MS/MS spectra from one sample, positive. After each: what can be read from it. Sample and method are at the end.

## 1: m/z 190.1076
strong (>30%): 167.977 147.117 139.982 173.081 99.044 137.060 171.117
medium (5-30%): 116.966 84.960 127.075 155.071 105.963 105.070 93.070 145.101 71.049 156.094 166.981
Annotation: Mass differences fit NH3 to 173.081, H2O + NH3 to 155.071, C3H9NO2 to 99.044. Fragment formulas: 173.081 C8H13O4+, 137.060 C8H9O2+, 99.044 C5H7O2+. C8H16NO4+; most likely C8H12O4 as [M+NH4]+. No structure assigned. Some main peaks are unassigned, so the spectrum may be mixed. RT 76 s.

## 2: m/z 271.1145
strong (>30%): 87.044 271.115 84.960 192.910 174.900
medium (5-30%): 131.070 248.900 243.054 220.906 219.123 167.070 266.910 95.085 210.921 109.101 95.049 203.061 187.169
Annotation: Best ion formula, uncertain: C11H20NaO6+. RT 78 s.

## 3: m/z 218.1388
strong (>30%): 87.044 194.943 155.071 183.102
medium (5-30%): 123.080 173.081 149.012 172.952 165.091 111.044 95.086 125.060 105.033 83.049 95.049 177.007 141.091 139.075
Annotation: Mass differences fit H2O + NH3 to 183.102, C2H7N to 173.081. C10H20NO4+; most likely C10H16O4 as [M+NH4]+. No structure assigned. (p = 0.89). RT 77 s.

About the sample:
Source: Homo sapiens
Acquired on: Q Exactive
Run details: method: C18 reverse phase, positive ESI, Q Exactive; time: day 6; material: oral cavity swab; extract: ethanol-water (9:1)
Repository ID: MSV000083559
